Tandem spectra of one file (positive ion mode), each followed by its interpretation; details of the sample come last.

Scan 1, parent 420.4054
mz=83.0858 | h=10 | ion=C6H11+ / mz=85.1013 | h=100 | ion=C6H13+ / mz=87.0442 | h=24 | ion=C4H7O2+ / mz=89.0598 | h=24 / mz=90.0633 | h=5 / mz=97.1014 | h=11 | ion=C7H13+ / mz=99.1170 | h=18 | ion=C7H15+ / mz=101.0595 | h=5 | ion=C5H9O2+ / mz=111.1170 | h=9 | ion=C8H15+ / mz=113.1327 | h=14 | ion=C8H17+ / mz=117.0911 | h=40 | ion=C6H13O2+ / mz=127.1483 | h=9 | ion=C9H19+ / mz=133.0858 | h=5 / mz=141.1637 | h=6 | ion=C10H21+ / mz=151.0971 | h=11 | ion=C6H15O4+ / mz=152.1000 | h=5 / mz=183.2108 | h=26 | ion=C13H27+ / mz=193.1440 | h=14 | ion=C9H21O4+ / mz=241.2524 | h=23 / mz=283.2629 | h=11 / mz=299.2941 | h=16 / mz=375.3474 | h=29 | ion=C22H47O4+
C24H54NO4+; most likely C24H50O4 as [M+NH4]+. No structure assigned. Confidence 0.85. RT 359 s.
Possible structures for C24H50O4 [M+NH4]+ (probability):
  CCCCCCCCCCCCCOCC(C)OCC(C)OCC(C)OCC (in silico): 0.14
  CCCCCCCCCCCCCCCOCC(C)OCC(C)OCC(C)O (in silico): 0.03
  none of these: 0.83

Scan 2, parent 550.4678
mz=81.0701 | h=10 | ion=C6H9+ / mz=83.0857 | h=22 | ion=C6H11+ / mz=85.1014 | h=8 | ion=C6H13+ / mz=89.0598 | h=100 / mz=95.0856 | h=11 | ion=C7H11+ / mz=97.1013 | h=29 | ion=C7H13+ / mz=109.1011 | h=7 | ion=C8H13+ / mz=111.1170 | h=13 | ion=C8H15+ / mz=123.1166 | h=4 / mz=125.1328 | h=5 | ion=C9H17+ / mz=133.0860 | h=57 / mz=149.0234 | h=3 / mz=177.1123 | h=18 / mz=195.1231 | h=4 | ion=C8H19O5+ / mz=283.1748 | h=18 | ion=C12H27O7+ / mz=298.3454 | h=3 / mz=311.2935 | h=21 / mz=339.3257 | h=4 / mz=447.3470 | h=6 / mz=533.4405 | h=20 | ion=C30H61O7+
Tentatively CCCCCCCCC=CCCCCCCCCOCCOCCOCCOCCOCCOCCO or a related isomer (C30H60O7, [M+NH4]+). Confidence 0.57. RT 359 s.
Possible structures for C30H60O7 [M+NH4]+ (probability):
  CCCCCCCCC=CCCCCCCCCOCCOCCOCCOCCOCCOCCO: 0.57
  none of these: 0.43

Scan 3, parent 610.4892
mz=81.0699 | h=4 | ion=C6H9+ / mz=83.0856 | h=3 / mz=85.1015 | h=5 | ion=C6H13+ / mz=89.0598 | h=6 / mz=95.0858 | h=5 | ion=C7H11+ / mz=133.0859 | h=5 / mz=255.2324 | h=6 | ion=C16H31O2+ / mz=267.2673 | h=4 / mz=283.2631 | h=39 | ion=C18H35O2+ / mz=311.2940 | h=100 | ion=C20H39O2+ / mz=395.3676 | h=17 / mz=413.3782 | h=17
Tentatively CCCCCCCCCCCCCCCCCCOCCOCCOCCOCCOCCOCCOCC(=O)O or a related isomer (C32H64O9, [M+NH4]+). A better scan would help confirm this. Confidence 0.60. RT 361 s.
Possible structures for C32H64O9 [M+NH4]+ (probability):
  CCCCCCCCCCCCCCCCCCOCCOCCOCCOCCOCCOCCOCC(=O)O: 0.60
  none of these: 0.40

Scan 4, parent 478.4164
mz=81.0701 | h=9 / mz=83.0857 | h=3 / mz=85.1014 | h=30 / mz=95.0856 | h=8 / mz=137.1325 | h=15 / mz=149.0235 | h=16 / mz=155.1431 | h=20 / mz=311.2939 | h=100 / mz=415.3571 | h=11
Fragments with one fitting formula: 137.1325 C10H17+, 95.0856 C7H11+, 85.1014 C6H13+, 81.0701 C6H9+. No confident formula. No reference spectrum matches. RT 362 s.

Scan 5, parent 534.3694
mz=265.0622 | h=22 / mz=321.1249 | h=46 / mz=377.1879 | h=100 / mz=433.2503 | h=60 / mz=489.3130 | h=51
Precursor loses C2H7N to 489.3130. Tentative formulas, best first: C33H48N3O3+ (100% of fragment height). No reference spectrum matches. RT 363 s.

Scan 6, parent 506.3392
mz=81.0700 | h=8 | ion=C6H9+ / mz=85.0650 | h=7 | ion=C5H9O+ / mz=85.1014 | h=29 | ion=C6H13+ / mz=95.0857 | h=17 | ion=C7H11+ / mz=97.1012 | h=5 | ion=C7H13+ / mz=99.0805 | h=4 | ion=C6H11O+ / mz=109.1013 | h=7 | ion=C8H13+ / mz=111.1171 | h=6 | ion=C8H15+ / mz=149.0235 | h=100 / mz=151.1483 | h=14 | ion=C11H19+ / mz=155.1432 | h=17 | ion=C10H19O+ / mz=157.1226 | h=23 / mz=169.1588 | h=38 | ion=C11H21O+ / mz=171.1377 | h=4 / mz=183.1744 | h=10 | ion=C12H23O+ / mz=265.0622 | h=8 | ion=C13H14O4P+ / mz=311.2951 | h=4 / mz=321.1249 | h=18 | ion=C17H22O4P+ / mz=377.1880 | h=37 | ion=C21H30O4P+ / mz=433.2502 | h=20 | ion=C25H38O4P+ / mz=447.3453 | h=5 / mz=489.3132 | h=13 | ion=C29H46O4P+
Best ion formula, uncertain: C29H49NO4P+. A better scan would help confirm this. Confidence 0.75. RT 364 s.

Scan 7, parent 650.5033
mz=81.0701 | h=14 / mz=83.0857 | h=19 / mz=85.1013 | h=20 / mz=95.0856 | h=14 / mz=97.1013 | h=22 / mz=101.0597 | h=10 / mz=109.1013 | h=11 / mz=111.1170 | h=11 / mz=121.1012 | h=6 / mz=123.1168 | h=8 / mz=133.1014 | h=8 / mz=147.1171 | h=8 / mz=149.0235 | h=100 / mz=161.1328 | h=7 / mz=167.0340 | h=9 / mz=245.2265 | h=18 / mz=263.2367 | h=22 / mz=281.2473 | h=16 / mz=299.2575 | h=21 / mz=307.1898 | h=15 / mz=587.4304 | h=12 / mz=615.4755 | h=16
Fragments with one fitting formula: 161.1328 C12H17+, 147.1171 C11H15+, 133.1014 C10H13+, 123.1168 C9H15+, 121.1012 C9H13+, 111.1170 C8H15+, 109.1013 C8H13+, 97.1013 C7H13+, 95.0856 C7H11+, 85.1013 C6H13+, 83.0857 C6H11+, 81.0701 C6H9+. No confident formula. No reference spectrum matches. RT 364 s.

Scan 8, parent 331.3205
mz=83.0857 | h=11 | ion=C6H11+ / mz=85.1014 | h=26 | ion=C6H13+ / mz=89.0598 | h=100 / mz=97.1014 | h=3 / mz=101.0963 | h=16 | ion=C6H13O+ / mz=107.0704 | h=52 | ion=C4H11O3+ / mz=145.1225 | h=8 | ion=C8H17O2+ / mz=163.1328 | h=23 | ion=C8H19O3+ / mz=331.3185 | h=7 | ion=C20H43O3+ precursor
Tentatively 1-[2-(2-butoxyethoxy)ethoxy]dodecane, CCCCCCCCCCCCOCCOCCOCCCC or a related isomer (C20H42O3, [M+H]+). Class: Organooxygen compounds. Confidence 0.51. RT 365 s.
Possible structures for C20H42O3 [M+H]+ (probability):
  1-[2-(2-butoxyethoxy)ethoxy]dodecane, CCCCCCCCCCCCOCCOCCOCCCC: 0.30
  2-(2-hexadecoxyethoxy)ethanol, CCCCCCCCCCCCCCCCOCCOCCO: 0.04
  none of these: 0.66

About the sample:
Species: Amycolatopsis
Acquired on: Q-Exactive
Preparation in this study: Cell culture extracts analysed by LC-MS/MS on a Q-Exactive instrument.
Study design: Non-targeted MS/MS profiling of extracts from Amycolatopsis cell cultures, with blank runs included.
Method: Q-Exactive LC-MS/MS
Material: cell culture extract
Title: Amycolatopsis Extracts
Keywords: Amycolatopsis, LC-MS/MS, extracts
Repository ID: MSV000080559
